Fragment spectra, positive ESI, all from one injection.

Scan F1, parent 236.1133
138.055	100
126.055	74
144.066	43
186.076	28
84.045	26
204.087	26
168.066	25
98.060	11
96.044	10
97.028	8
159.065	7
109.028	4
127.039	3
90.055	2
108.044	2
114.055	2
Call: [M+H]+ of C9H17NO6; probably Methyl 2-acetamido-2-deoxy-glucopyranoside, COC1OC(CO)C(O)C(O)C1NC(C)=O or a near isomer. Class: Organooxygen compounds. Confidence 0.78. Retention time: 0.9 min.
Peaks: 84.045 C4H6NO+; 96.044 C5H6NO+; 97.028 C5H5O2+; 98.060 C5H8NO+; 126.055 C6H8NO2+; 138.055 C7H8NO2+ loss of C2H10O4; 144.066 C6H10NO3+ loss of C3H8O3; 159.065 C7H11O4+ loss of C2H7NO2; 168.066 C8H10NO3+ loss of CH8O3; 186.076 C8H12NO4+ loss of CH6O2; 204.087 C8H14NO5+ loss of CH4O

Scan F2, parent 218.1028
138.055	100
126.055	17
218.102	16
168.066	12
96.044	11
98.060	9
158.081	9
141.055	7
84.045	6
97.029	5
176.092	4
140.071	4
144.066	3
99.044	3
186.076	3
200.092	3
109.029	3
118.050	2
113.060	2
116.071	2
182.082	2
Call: [M+H-H2O]+ of C9H17NO6; a weak lead is COC1C(CO)OC(O)C(NC(C)=O)C1O or something close to it. Class: Organooxygen compounds. Confidence 0.50. Retention time: 0.9 min.
Peaks: 84.045 C4H6NO+; 96.044 C5H6NO+; 97.029 C5H5O2+; 98.060 C5H8NO+; 126.055 C6H8NO2+ loss of C3H8O3; 138.055 C7H8NO2+ loss of C2H8O3; 141.055 C7H9O3+ loss of C2H7NO2; 158.081 C7H12NO3+ loss of C2H4O2; 168.066 C8H10NO3+ loss of CH6O2; 218.102 C9H16NO5+ precursor
Chance of each structure for C9H17NO6 [M+H-H2O]+: COC1C(CO)OC(O)C(NC(C)=O)C1O 16%; COC1C(O)C(CO)OC(O)C1NC(C)=O 16%; COCC1OC(O)C(NC(C)=O)C(O)C1O 9%; Methyl 2-acetamido-2-deoxy-glucopyranoside, COC1OC(CO)C(O)C(O)C1NC(C)=O 7%; other 52%

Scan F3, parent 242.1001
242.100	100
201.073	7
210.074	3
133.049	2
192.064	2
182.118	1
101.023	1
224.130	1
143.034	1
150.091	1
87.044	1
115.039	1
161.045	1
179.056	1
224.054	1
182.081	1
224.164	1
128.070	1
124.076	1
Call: Ion C9H17NNaO5+, likely [M+Na]+ of C9H17NO5; structure open. Confidence 0.72. Retention time: 1.1 min.
Peaks: 87.044 C4H7O2+; 101.023 C4H5O3+; 115.039 C5H7O3+; 124.076 C7H10NO+; 128.070 C6H10NO2+; 133.049 C5H9O4+; 143.034 C6H7O4+ loss of C3H10NNaO; 150.091 C9H12NO+ loss of H5NaO4; 161.045 C6H9O5+ loss of C3H8NNa; 182.081 C9H12NO3+ loss of H5NaO2; 201.073 C7H14NaO5+ loss of C2H3N; 210.074 C8H13NNaO4+ loss of CH4O; 242.100 C9H17NNaO5+ precursor

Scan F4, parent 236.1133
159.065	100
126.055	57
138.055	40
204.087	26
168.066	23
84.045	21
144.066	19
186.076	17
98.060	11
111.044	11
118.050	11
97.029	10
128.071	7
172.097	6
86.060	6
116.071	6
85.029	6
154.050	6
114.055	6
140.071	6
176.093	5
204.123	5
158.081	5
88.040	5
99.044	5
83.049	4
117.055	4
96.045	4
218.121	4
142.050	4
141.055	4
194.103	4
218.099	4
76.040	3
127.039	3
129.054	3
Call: Ion C9H18NO6+, likely [M+H]+ of C9H17NO6; structure open. Confidence 0.88. Retention time: 1.0 min.
Peaks: 83.049 C5H7O+; 84.045 C4H6NO+; 85.029 C4H5O2+; 86.060 C4H8NO+; 88.040 C3H6NO2+; 96.045 C5H6NO+; 97.029 C5H5O2+; 98.060 C5H8NO+; 99.044 C5H7O2+; 111.044 C6H7O2+; 114.055 C5H8NO2+; 116.071 C5H10NO2+; 117.055 C5H9O3+; 118.050 C4H8NO3+; 126.055 C6H8NO2+; 128.071 C6H10NO2+; 138.055 C7H8NO2+ loss of C2H10O4; 140.071 C7H10NO2+ loss of C2H8O4; 142.050 C6H8NO3+ loss of C3H10O3; 144.066 C6H10NO3+ loss of C3H8O3; 154.050 C7H8NO3+ loss of C2H10O3; 158.081 C7H12NO3+ loss of C2H6O3; 159.065 C7H11O4+ loss of C2H7NO2; 168.066 C8H10NO3+ loss of CH8O3; 172.097 C8H14NO3+ loss of CH2O2 + H2O; 176.093 C7H14NO4+ loss of C2H4O2; 186.076 C8H12NO4+ loss of CH6O2; 204.087 C8H14NO5+ loss of CH4O

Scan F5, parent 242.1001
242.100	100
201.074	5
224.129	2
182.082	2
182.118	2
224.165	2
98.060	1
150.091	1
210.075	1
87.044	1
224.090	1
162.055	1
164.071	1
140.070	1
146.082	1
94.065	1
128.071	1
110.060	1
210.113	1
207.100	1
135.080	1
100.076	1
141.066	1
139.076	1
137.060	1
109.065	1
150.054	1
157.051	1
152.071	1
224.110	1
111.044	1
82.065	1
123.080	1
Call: Ion formula probably C9H17NNaO5+. Confidence 0.58. Retention time: 1.3 min.
Peaks: 82.065 C5H8N+; 87.044 C4H7O2+; 94.065 C6H8N+; 98.060 C5H8NO+; 100.076 C5H10NO+; 109.065 C7H9O+; 110.060 C6H8NO+; 111.044 C6H7O2+; 123.080 C8H11O+; 128.071 C6H10NO2+; 137.060 C8H9O2+; 139.076 C8H11O2+; 140.070 C7H10NO2+; 146.082 C6H12NO3+ loss of C3H5NaO2; 150.054 C8H8NO2+ loss of CH9NaO3; 150.091 C9H12NO+ loss of H5NaO4; 152.071 C8H10NO2+ loss of CH7NaO3; 164.071 C9H10NO2+ loss of H7NaO3; 182.082 C9H12NO3+ loss of H5NaO2; 201.074 C7H14NaO5+ loss of C2H3N; 224.090 C9H15NNaO4+ loss of H2O; 242.100 C9H17NNaO5+ precursor

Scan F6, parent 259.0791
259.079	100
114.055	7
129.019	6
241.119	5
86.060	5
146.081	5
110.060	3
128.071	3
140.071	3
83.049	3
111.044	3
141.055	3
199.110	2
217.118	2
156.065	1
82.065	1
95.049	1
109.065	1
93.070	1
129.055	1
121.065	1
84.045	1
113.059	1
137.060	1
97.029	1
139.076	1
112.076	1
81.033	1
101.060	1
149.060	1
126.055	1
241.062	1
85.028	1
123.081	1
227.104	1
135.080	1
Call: Ion formula C9H16NaO7+; adduct and structure open. This ion alone may not settle the call. Retention time: 1.2 min.

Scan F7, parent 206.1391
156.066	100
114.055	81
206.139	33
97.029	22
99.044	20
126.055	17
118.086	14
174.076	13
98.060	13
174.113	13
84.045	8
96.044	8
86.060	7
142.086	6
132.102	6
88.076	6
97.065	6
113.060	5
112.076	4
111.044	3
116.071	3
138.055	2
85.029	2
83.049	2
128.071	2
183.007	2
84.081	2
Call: Ion formula C9H20NO4+; adduct and structure open. Some main peaks are unassigned, so the spectrum may be mixed. Retention time: 1.0 min.

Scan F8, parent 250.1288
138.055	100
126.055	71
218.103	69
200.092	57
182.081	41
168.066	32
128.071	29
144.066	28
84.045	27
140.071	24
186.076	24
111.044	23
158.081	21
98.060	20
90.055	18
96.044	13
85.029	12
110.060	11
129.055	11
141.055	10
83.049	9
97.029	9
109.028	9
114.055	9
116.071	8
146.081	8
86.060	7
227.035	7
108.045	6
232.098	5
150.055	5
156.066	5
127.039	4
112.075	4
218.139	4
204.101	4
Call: [M+H]+ of C10H19NO6; a weak lead is COC1OC(CO)C(OC)C(O)C1NC(C)=O or something close to it. Class: Organooxygen compounds. Confidence 0.50. Retention time: 1.0 min.
Peaks: 83.049 C5H7O+; 84.045 C4H6NO+; 85.029 C4H5O2+; 86.060 C4H8NO+; 90.055 C3H8NO2+; 96.044 C5H6NO+; 97.029 C5H5O2+; 98.060 C5H8NO+; 108.045 C6H6NO+; 109.028 C6H5O2+; 110.060 C6H8NO+; 111.044 C6H7O2+; 112.075 C6H10NO+; 114.055 C5H8NO2+; 116.071 C5H10NO2+; 126.055 C6H8NO2+; 127.039 C6H7O3+; 128.071 C6H10NO2+; 129.055 C6H9O3+; 138.055 C7H8NO2+; 140.071 C7H10NO2+; 141.055 C7H9O3+; 144.066 C6H10NO3+; 146.081 C6H12NO3+; 150.055 C8H8NO2+; 156.066 C7H10NO3+ loss of C3H10O3; 158.081 C7H12NO3+ loss of C3H8O3; 168.066 C8H10NO3+ loss of C2H10O3; 182.081 C9H12NO3+ loss of CH8O3; 186.076 C8H12NO4+ loss of C2H8O2; 200.092 C9H14NO4+ loss of CH6O2; 218.103 C9H16NO5+ loss of CH4O

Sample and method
Organism listed for the study: Coral reef
Setting: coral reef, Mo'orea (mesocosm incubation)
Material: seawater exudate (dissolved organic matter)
Study: IIN - Coral Reef Metabolites Moorea
Tags: GNPS, iin, coral reef, Moorea
